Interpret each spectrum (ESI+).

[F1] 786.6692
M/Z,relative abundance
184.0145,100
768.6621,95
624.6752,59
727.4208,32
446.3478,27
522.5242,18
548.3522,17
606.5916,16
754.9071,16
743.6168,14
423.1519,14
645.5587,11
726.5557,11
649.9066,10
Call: Best ion formula, uncertain: C46H90NO8+. What was isolated is the M+2 isotope of that ion. It comes off at 61.2 min.

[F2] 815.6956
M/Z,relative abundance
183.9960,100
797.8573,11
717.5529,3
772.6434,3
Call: Best ion formula, uncertain: C47H96N2O6P+. It comes off at 61.2 min.

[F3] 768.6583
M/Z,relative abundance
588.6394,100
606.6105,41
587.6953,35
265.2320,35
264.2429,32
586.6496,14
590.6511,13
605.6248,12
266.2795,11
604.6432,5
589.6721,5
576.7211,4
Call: Best ion formula, uncertain: C46H88NO7+. What was isolated is the M+2 isotope of that ion. It comes off at 61.3 min.

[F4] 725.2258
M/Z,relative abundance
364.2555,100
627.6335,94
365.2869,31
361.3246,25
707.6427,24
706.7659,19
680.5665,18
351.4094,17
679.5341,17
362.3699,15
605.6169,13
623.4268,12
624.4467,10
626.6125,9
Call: Best ion formula, uncertain: C33H41O18+. A better scan would help confirm this. Some main peaks are unassigned, so the spectrum may be mixed. It comes off at 61.3 min.

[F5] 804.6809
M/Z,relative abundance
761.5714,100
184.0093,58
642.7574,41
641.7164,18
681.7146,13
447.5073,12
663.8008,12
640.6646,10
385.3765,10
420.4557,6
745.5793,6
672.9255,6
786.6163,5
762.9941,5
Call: Best ion formula, uncertain: C46H95NO7P+. A better scan would help confirm this. Some main peaks are unassigned, so the spectrum may be mixed. It comes off at 61.3 min.

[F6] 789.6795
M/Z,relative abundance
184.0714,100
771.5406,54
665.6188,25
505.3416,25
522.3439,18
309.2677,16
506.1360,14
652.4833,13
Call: Best ion formula, uncertain: C45H94N2O6P+. It comes off at 61.3 min.

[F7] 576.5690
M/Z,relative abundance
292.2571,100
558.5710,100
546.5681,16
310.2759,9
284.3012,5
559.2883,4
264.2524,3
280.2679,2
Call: Best ion formula, uncertain: C38H74NO2+. This ion alone may not settle the call. Some main peaks are unassigned, so the spectrum may be mixed. It comes off at 61.4 min.

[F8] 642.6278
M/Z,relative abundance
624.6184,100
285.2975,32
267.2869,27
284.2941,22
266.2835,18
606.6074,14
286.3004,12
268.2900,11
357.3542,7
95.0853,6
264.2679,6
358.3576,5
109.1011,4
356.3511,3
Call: Best ion formula, uncertain: C40H82NO4+. What was isolated is the M+2 isotope of that ion. It comes off at 61.4 min.

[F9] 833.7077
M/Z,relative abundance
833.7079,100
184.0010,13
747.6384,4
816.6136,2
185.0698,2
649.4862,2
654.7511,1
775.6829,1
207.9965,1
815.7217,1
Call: Ion C47H98N2O7P+, likely [M+H]+ of C47H97N2O7P; structure open. A better scan would help confirm this. It comes off at 61.4 min.
Peak assignments: m/z 184.0010 C3H7NO6P+; m/z 185.0698 C11H9N2O+; m/z 833.7079 C47H98N2O7P+ precursor

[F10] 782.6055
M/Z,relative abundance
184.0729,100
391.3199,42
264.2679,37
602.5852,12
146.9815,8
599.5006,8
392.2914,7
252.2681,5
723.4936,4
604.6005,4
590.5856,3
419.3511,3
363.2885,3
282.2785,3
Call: Best ion formula, uncertain: C45H85NO7P+. It comes off at 61.4 min.
Peak assignments: m/z 184.0729 C5H15NO4P+; m/z 252.2681 C17H34N+; m/z 264.2679 C18H34N+; m/z 391.3199 C25H43O3+; m/z 392.2914 C20H43NO4P+; m/z 599.5006 C39H67O4+; m/z 602.5852 C40H76NO2+; m/z 604.6005 C40H78NO2+

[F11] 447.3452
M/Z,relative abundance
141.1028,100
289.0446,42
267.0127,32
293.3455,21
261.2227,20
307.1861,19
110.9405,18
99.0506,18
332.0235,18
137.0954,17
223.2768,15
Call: Ion C28H47O4+, likely [M+H]+ of C28H46O4; structure open. It comes off at 61.5 min.

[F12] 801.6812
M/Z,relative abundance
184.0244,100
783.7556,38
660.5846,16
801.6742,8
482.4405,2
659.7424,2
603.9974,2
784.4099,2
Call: Best ion formula, uncertain: C46H94N2O6P+. A better scan would help confirm this. It comes off at 61.5 min.

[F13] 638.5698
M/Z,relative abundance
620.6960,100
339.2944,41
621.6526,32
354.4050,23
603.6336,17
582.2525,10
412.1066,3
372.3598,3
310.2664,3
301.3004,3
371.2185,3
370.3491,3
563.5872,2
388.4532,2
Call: Best ion formula, uncertain: C39H76NO5+. Some main peaks are unassigned, so the spectrum may be mixed. It comes off at 61.5 min.

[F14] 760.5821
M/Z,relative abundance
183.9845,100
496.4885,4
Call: Ion formula C42H83NO8P+; adduct and structure open. A better scan would help confirm this. Some main peaks are unassigned, so the spectrum may be mixed. It comes off at 61.5 min.

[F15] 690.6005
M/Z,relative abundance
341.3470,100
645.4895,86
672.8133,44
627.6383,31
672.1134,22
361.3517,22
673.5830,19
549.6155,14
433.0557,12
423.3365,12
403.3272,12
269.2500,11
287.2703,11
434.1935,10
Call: Best ion formula, uncertain: C43H80NO5+. A better scan would help confirm this. It comes off at 61.5 min.

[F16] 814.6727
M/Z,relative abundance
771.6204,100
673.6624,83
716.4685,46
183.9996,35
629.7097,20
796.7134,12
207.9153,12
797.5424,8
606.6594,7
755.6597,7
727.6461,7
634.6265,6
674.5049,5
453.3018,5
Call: Best ion formula, uncertain: C47H92NO9+. This ion alone may not settle the call. It comes off at 61.5 min.

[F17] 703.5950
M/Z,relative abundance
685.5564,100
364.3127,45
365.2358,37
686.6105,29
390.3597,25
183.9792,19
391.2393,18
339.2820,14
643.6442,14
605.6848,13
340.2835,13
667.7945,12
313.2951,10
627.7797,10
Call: Best ion formula, uncertain: C43H79N2O5+. This ion alone may not settle the call. It comes off at 61.6 min.

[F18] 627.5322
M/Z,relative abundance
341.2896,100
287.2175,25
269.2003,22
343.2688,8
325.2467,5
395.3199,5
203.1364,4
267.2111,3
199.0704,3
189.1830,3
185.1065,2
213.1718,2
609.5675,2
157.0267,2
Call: Ion formula C41H71O4+; adduct and structure open. A better scan would help confirm this. Some main peaks are unassigned, so the spectrum may be mixed. It comes off at 61.6 min.

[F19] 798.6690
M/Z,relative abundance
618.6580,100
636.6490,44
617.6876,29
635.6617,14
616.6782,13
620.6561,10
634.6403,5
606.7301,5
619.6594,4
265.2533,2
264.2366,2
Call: Ion formula C47H90NO8+; adduct and structure open. What was isolated is the M+2 isotope of that ion. It comes off at 61.6 min.

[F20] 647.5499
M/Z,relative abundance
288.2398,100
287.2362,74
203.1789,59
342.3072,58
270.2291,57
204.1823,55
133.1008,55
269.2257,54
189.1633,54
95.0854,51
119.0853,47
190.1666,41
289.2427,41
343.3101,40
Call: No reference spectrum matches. Formula: undetermined. Small ions: 133.1008 C10H13+, 119.0853 C9H11+, 95.0854 C7H11+. It comes off at 61.6 min.

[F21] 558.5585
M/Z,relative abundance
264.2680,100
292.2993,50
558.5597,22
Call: Ion C38H72NO+, likely [M+H-2H2O]+ of C38H75NO3; structure open. It comes off at 61.6 min.
Peak assignments: m/z 264.2680 C18H34N+; m/z 292.2993 C20H38N+; m/z 558.5597 C38H72NO+ precursor

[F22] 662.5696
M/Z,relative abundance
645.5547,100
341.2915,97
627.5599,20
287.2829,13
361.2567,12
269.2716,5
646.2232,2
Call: Ion formula C41H76NO5+; adduct and structure open. A better scan would help confirm this. It comes off at 61.8 min.

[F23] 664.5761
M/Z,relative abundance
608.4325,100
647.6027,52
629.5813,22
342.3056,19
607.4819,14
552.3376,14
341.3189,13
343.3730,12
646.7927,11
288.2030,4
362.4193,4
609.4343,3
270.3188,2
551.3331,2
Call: Best ion formula, uncertain: C41H76NO5+. What was isolated is the M+2 isotope of that ion. It comes off at 61.8 min.

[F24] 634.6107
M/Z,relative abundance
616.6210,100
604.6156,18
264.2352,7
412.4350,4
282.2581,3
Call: Ion formula C41H80NO3+; adduct and structure open. A better scan would help confirm this. Some main peaks are unassigned, so the spectrum may be mixed. It comes off at 61.9 min.

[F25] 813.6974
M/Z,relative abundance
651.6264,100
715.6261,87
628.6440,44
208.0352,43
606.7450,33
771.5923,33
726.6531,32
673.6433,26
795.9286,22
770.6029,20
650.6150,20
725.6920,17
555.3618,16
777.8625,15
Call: Best ion formula, uncertain: C48H94NO8+. What was isolated is the M+1 isotope of that ion. It comes off at 61.9 min.

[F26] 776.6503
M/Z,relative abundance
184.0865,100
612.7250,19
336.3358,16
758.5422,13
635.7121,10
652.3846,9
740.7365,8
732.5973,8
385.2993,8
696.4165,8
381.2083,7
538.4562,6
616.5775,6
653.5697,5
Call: Best ion formula, uncertain: C44H91NO7P+. A better scan would help confirm this. It comes off at 61.9 min.
Peak assignments: m/z 538.4562 C29H65NO5P+; m/z 616.5775 C37H79NO3P+

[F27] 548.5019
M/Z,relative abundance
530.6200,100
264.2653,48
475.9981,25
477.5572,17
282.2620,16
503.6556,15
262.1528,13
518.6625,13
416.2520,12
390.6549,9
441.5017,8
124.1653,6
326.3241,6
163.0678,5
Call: Best ion formula, uncertain: C35H66NO3+. A better scan would help confirm this. Some main peaks are unassigned, so the spectrum may be mixed. It comes off at 62.0 min.

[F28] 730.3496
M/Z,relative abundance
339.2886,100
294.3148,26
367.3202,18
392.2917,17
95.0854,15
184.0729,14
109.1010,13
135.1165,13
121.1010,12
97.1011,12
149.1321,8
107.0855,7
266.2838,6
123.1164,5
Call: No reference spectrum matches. Formula: undetermined. Small ions: 149.1321 C11H17+, 135.1165 C10H15+, 123.1164 C9H15+, 121.1010 C9H13+, 109.1010 C8H13+, 107.0855 C8H11+, 97.1011 C7H13+, 95.0854 C7H11+. It comes off at 62.0 min.

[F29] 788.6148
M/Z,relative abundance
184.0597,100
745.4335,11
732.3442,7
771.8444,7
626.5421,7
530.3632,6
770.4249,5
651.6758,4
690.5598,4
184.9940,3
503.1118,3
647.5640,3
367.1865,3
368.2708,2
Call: Tentatively the lipid PC 36:1 (C44H86NO8P, [M+H]+). A better scan would help confirm this. It comes off at 62.0 min.
Peak assignments: m/z 184.0597 C8H10NO4+

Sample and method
Source: Mus musculus
Mass spectrometer: LTQ Orbitrap Velos
Extract: MPLEx chloroform/methanol, lipid phase
Strain: C57BL/6J
Treatment: wild-type West Nile virus
Method: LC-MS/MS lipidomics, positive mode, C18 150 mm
Material: brain cortex
Time: 2 days
Study: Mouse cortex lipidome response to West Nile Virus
